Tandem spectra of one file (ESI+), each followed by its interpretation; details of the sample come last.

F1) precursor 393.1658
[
- 188.071:999 C11H10NO2+
- 205.097:300 C11H13N2O2+
- 146.060:167 C9H8NO+
- 309.181:95 C16H25N2O4+
- 189.074:50
]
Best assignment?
Ion formula probably C19H25N2O7+. Confidence 0.59. It comes off at 1.2 min.

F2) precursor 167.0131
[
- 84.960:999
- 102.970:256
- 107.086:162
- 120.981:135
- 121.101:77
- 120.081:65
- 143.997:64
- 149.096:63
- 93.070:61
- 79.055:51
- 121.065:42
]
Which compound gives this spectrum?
Likely inorganic or metal-containing ion. Confidence 0.80. It comes off at 1.2 min.

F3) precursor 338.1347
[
- 120.081:999 C8H10N+
- 166.087:533 C9H12NO2+
- 127.075:450 C7H11O2+
- 162.055:413 C9H8NO2+
- 235.108:346 C12H15N2O3+
- 145.061:162 C5H9N2O3+
- 274.118:151 C14H16N3O3+
- 127.050:144 C5H7N2O2+
- 173.056:105 C6H9N2O4+
- 70.029:100 C3H4NO+
- 85.065:89 C5H9O+
- 223.108:82 C11H15N2O3+
- 109.065:80 C7H9O+
- 177.102:60 C10H13N2O+
- 218.081:54 C12H12NO3+
- 81.070:52 C6H9+
- 120.045:45 C7H6NO+
]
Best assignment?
[M+H]+ of C15H19N3O6; a weak lead is Asp-Gly-Phe, NC(CC(=O)O)C(=O)NCC(=O)NC(Cc1ccccc1)C(=O)O or something close to it. Confidence 0.51. It comes off at 1.2 min.
Chance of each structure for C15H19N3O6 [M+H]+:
  Asp-Gly-Phe, NC(CC(=O)O)C(=O)NCC(=O)NC(Cc1ccccc1)C(=O)O: 0.22
  not listed: 0.78

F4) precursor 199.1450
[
- 199.144:999 C10H19N2O2+ (precursor)
- 140.107:816 C8H14NO+
- 157.134:365 C8H17N2O+
- 153.139:349 C9H17N2+
- 74.097:201 C4H12N+
- 135.080:188 C9H11O+
- 140.047:154
- 128.951:149
- 163.076:142
- 93.070:142 C7H9+
- 153.091:130 C9H13O2+
- 146.961:118
- 98.060:107 C5H8NO+
- 181.086:103
- 107.086:90 C8H11+
- 95.049:85 C6H7O+
- 135.092:83 C8H11N2+
- 154.086:81 C8H12NO2+
- 126.092:77 C7H12NO+
- 139.123:73 C8H15N2+
- 81.070:65 C6H9+
- 98.975:58
- 155.070:57
- 100.076:54 C5H10NO+
- 158.962:53
- 95.086:52 C7H11+
- 125.096:52 C8H13O+
- 121.101:50 C9H13+
]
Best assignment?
Likely formula C10H18N2O2 ([M+H]+, ion C10H19N2O2+). Confidence 0.82. It comes off at 1.2 min.

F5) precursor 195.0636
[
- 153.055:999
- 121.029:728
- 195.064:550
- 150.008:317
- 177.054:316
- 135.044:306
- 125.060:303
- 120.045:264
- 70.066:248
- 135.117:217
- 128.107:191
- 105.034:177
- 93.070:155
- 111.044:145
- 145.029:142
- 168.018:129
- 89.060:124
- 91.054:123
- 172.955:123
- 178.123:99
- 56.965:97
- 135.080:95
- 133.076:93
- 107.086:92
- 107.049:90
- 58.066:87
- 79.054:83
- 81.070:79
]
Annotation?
Low-mass fragments fit 153.055 C8H9O3+, 125.060 C7H9O2+, 107.086 C8H11+, 93.070 C7H9+, 91.054 C7H7+, 89.060 C4H9O2+, 81.070 C6H9+, 79.054 C6H7+, 58.066 C3H8N+. No confident formula. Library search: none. It comes off at 1.2 min.

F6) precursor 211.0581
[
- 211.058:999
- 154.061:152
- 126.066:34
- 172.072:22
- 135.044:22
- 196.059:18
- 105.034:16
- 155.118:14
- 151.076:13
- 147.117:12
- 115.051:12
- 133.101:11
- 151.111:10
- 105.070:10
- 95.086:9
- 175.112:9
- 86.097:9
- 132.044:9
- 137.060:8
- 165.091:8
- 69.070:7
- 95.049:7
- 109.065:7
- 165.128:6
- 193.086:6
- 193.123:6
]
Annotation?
Ion formula probably C8H12NaO5+. A better scan would help confirm this. It comes off at 1.2 min.

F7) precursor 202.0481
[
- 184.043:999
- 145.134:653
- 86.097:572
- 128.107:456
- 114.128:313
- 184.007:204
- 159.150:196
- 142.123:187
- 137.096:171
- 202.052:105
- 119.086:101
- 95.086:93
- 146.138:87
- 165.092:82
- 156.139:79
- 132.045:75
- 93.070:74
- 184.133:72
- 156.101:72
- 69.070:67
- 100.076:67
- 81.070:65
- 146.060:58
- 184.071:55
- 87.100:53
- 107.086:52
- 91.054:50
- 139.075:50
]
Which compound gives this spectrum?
Low-mass fragments fit 93.070 C7H9+, 91.054 C7H7+. No confident formula. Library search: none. It comes off at 1.2 min.

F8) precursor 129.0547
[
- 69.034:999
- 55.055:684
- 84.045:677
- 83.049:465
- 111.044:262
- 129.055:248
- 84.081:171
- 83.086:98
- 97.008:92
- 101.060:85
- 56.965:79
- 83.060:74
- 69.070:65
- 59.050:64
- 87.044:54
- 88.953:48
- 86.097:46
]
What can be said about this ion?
Neutral losses: H2O to 111.044, CH2O2 to 83.049, C2H4O2 to 69.034, C2H2O3 to 55.055. Low-mass fragments fit 111.044 C6H7O2+, 101.060 C5H9O2+, 87.044 C4H7O2+, 84.045 C4H6NO+, 83.060 C4H7N2+, 83.049 C5H7O+, 69.070 C5H9+, 69.034 C4H5O+, 59.050 C3H7O+, 55.055 C4H7+. No confident formula. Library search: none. It comes off at 1.2 min.

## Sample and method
Source: Homo sapiens
Acquired on: Q Exactive
Preparation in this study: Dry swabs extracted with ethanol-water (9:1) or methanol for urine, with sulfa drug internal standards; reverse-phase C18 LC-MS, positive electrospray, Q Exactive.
Method: C18 positive ESI, Q Exactive
Extract: methanol
Material: urine
Clinical group: healthy
Study: Amerindians UrbanizationGradient
Accession: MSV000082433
